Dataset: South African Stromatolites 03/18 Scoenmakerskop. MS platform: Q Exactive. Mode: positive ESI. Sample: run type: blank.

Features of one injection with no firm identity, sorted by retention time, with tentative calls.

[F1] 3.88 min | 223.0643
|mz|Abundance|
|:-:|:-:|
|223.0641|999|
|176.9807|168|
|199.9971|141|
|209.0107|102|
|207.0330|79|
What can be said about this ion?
Ion formula probably C9H19S3+.

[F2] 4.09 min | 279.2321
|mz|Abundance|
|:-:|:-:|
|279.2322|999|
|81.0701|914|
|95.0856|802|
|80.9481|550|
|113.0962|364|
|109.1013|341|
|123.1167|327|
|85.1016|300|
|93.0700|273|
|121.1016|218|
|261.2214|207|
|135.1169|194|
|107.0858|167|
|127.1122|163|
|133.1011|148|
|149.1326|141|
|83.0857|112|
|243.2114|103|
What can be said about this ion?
Peaks explained: 123.1167 C9H15+, 113.0962 C7H13O+, 109.1013 C8H13+, 95.0856 C7H11+, 85.1016 C6H13+, 81.0701 C6H9+. Tentatively the lipid FA 18:2;O (C18H32O3, [M+H-H2O]+).

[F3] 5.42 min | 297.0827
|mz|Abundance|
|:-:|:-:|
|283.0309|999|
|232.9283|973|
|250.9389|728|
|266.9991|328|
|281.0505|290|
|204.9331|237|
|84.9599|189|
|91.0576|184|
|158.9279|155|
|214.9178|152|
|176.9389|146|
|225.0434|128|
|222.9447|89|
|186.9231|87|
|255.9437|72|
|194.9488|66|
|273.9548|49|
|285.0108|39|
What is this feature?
Probably not a sample metabolite as such: iron adduct ion, FeC10H25O4S+.

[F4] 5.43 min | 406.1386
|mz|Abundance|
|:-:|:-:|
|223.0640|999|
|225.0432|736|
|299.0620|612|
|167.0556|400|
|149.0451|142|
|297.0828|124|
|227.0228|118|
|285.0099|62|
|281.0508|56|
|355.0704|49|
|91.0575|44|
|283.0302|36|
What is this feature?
Reads as siloxane background ion.

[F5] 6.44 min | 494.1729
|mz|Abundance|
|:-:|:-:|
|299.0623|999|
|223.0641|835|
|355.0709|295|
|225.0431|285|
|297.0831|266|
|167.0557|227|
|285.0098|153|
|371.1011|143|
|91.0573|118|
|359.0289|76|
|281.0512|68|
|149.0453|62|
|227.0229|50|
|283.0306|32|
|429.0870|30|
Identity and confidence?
Reads as siloxane background ion.

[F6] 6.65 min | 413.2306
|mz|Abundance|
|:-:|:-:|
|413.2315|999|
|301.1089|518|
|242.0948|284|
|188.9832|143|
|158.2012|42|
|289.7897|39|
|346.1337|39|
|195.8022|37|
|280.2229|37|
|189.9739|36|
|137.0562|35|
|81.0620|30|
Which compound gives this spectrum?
Fragment formulas: 301.1089 C12H22NaO5S+, 188.9832 C4H6NaO5S+. Likely formula C20H38O5S ([M+Na]+, ion C20H38NaO5S+).
Chance of each structure for C20H38O5S [M+Na]+: CCCCC(CC)COC(=O)CS(=O)CC(=O)OCC(CC)CCCC (in silico) 0.11; other 0.89

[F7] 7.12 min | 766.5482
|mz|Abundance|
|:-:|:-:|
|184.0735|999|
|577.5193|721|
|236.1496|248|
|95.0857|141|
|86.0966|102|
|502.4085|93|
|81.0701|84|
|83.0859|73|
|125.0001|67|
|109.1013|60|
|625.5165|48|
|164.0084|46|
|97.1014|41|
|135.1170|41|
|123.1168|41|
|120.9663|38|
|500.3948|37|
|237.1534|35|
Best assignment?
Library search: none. No formula scored well. Small ions: 109.1013 C8H13+, 95.0857 C7H11+, 86.0966 C5H12N+, 83.0859 C6H11+, 81.0701 C6H9+.

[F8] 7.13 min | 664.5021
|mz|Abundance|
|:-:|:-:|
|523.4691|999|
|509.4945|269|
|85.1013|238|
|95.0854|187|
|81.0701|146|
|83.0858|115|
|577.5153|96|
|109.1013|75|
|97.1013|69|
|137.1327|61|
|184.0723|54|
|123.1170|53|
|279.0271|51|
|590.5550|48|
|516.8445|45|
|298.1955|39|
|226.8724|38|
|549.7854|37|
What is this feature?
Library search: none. Candidate ion formulas, none certain: C35H70NO10+ 0.24. Small ions: 109.1013 C8H13+, 95.0854 C7H11+, 85.1013 C6H13+, 83.0858 C6H11+, 81.0701 C6H9+.

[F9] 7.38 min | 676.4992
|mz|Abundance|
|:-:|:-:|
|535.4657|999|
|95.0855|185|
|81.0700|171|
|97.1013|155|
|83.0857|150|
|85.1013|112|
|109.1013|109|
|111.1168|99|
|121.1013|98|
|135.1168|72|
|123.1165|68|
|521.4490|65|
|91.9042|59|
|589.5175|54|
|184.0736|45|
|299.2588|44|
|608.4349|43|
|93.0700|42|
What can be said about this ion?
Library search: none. No formula scored well. Small ions: 97.1013 C7H13+, 95.0855 C7H11+, 85.1013 C6H13+, 83.0857 C6H11+, 81.0700 C6H9+.

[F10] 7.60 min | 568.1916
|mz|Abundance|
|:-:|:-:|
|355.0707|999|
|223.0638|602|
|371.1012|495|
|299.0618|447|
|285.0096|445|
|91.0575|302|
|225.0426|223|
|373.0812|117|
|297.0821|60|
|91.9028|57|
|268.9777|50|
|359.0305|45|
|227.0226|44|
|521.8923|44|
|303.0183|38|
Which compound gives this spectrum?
Reads as siloxane background ion.

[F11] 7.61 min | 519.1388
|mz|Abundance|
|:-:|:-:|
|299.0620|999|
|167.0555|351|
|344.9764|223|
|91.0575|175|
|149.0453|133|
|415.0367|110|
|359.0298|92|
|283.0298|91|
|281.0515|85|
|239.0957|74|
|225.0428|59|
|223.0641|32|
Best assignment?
Reads as siloxane background ion.

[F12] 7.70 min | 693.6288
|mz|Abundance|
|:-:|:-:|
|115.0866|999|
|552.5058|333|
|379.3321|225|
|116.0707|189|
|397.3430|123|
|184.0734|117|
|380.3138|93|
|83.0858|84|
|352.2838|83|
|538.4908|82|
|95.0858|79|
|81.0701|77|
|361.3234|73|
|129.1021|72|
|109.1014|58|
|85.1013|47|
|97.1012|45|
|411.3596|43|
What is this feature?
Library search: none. No formula scored well. Small ions: 116.0707 C5H10NO2+, 115.0866 C5H11N2O+, 95.0858 C7H11+, 83.0858 C6H11+, 81.0701 C6H9+.

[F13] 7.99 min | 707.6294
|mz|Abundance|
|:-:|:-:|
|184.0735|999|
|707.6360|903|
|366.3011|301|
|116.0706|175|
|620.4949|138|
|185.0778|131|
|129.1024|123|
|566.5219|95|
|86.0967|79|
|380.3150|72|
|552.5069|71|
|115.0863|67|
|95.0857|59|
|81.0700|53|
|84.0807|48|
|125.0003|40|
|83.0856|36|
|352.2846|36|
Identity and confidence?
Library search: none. No formula scored well. Small ions: 116.0706 C5H10NO2+, 115.0863 C5H11N2O+, 95.0857 C7H11+, 86.0967 C5H12N+, 81.0700 C6H9+.

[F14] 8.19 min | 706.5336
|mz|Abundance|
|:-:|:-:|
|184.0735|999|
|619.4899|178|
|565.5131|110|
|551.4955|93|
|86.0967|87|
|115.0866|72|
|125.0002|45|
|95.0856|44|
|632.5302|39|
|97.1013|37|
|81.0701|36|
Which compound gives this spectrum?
Ion formula probably C38H77NO8P+. Likely class: Glycerophospholipids.

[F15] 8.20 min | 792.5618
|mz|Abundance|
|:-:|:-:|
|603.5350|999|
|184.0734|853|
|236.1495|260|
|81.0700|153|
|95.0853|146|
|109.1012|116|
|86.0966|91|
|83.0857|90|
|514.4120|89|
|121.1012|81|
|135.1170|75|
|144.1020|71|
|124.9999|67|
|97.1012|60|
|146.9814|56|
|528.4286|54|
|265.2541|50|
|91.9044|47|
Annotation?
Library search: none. No formula scored well. Small ions: 109.1012 C8H13+, 95.0853 C7H11+, 86.0966 C5H12N+, 83.0857 C6H11+, 81.0700 C6H9+.

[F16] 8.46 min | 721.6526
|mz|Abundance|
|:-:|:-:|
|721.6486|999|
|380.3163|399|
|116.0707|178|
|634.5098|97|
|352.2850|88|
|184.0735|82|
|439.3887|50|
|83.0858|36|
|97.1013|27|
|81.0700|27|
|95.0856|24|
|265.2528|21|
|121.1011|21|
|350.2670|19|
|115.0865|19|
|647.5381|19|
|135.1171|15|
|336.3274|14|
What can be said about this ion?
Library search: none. No formula scored well. Small ions: 116.0707 C5H10NO2+, 97.1013 C7H13+, 95.0856 C7H11+, 83.0858 C6H11+, 81.0700 C6H9+.

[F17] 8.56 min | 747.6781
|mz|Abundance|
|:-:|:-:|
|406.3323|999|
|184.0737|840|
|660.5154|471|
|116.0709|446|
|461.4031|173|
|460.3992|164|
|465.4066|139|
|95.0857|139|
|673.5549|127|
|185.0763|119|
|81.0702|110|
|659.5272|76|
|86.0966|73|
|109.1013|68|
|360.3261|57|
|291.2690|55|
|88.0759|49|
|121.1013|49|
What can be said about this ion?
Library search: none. No formula scored well. Small ions: 116.0709 C5H10NO2+, 109.1013 C8H13+, 95.0857 C7H11+, 86.0966 C5H12N+, 81.0702 C6H9+.

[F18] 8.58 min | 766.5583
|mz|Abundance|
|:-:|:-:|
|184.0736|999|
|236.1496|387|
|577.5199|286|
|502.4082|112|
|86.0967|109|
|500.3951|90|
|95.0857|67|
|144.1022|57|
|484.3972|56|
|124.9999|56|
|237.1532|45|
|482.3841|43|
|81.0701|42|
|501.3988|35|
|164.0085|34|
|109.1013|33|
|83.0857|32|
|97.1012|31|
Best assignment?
Ion formula probably C40H81NO10P+. Likely class: Glycerophospholipids. A better scan would help confirm this.

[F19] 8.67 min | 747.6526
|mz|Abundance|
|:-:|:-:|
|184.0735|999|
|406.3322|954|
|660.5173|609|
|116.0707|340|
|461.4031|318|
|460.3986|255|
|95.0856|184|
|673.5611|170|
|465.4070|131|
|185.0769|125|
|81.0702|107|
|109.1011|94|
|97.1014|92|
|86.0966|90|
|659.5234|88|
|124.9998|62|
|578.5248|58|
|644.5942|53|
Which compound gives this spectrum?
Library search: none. No formula scored well. Small ions: 116.0707 C5H10NO2+, 109.1011 C8H13+, 97.1014 C7H13+, 95.0856 C7H11+, 81.0702 C6H9+.

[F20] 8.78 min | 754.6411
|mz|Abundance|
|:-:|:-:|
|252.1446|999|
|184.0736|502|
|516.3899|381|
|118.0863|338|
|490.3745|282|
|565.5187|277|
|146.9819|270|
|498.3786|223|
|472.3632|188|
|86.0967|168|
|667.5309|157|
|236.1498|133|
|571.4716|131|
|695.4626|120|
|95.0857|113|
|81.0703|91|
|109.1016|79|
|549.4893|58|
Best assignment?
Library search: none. No formula scored well. Small ions: 118.0863 C5H12NO2+, 109.1016 C8H13+, 95.0857 C7H11+, 86.0967 C5H12N+, 81.0703 C6H9+.

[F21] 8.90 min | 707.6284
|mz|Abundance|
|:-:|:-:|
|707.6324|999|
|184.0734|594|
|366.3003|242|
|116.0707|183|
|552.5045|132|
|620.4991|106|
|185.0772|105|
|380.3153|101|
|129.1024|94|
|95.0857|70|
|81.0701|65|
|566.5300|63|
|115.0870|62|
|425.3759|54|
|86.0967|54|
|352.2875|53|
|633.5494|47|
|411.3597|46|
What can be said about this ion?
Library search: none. No formula scored well. Small ions: 116.0707 C5H10NO2+, 115.0870 C5H11N2O+, 95.0857 C7H11+, 86.0967 C5H12N+, 81.0701 C6H9+.

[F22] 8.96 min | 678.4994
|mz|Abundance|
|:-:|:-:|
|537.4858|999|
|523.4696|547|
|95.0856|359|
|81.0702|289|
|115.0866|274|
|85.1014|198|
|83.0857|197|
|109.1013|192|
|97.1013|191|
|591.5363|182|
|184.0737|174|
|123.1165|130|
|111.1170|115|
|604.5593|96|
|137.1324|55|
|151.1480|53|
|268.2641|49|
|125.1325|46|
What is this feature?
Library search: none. No formula scored well. Small ions: 115.0866 C5H11N2O+, 95.0856 C7H11+, 85.1014 C6H13+, 83.0857 C6H11+, 81.0702 C6H9+.

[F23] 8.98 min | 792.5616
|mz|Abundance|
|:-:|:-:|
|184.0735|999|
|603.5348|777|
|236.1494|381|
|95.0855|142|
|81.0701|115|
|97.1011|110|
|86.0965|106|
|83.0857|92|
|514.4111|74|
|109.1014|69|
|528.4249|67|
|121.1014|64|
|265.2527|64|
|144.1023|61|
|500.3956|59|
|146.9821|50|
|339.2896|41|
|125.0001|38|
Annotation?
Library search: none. No formula scored well. Small ions: 97.1011 C7H13+, 95.0855 C7H11+, 86.0965 C5H12N+, 83.0857 C6H11+, 81.0701 C6H9+.

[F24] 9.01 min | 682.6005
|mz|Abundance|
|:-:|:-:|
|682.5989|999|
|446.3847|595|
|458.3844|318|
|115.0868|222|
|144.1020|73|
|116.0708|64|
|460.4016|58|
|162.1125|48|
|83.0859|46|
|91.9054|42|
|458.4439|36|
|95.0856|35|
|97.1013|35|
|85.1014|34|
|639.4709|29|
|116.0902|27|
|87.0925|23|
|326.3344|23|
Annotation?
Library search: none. No formula scored well. Small ions: 116.0708 C5H10NO2+, 115.0868 C5H11N2O+, 97.1013 C7H13+, 95.0856 C7H11+, 83.0859 C6H11+.

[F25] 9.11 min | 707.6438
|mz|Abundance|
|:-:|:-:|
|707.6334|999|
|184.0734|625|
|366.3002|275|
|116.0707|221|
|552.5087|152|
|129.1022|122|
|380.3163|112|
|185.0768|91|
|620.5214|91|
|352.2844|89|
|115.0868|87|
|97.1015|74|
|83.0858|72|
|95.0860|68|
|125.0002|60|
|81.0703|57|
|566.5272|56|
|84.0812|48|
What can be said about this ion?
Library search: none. No formula scored well. Small ions: 116.0707 C5H10NO2+, 115.0868 C5H11N2O+, 97.1015 C7H13+, 95.0860 C7H11+, 83.0858 C6H11+.
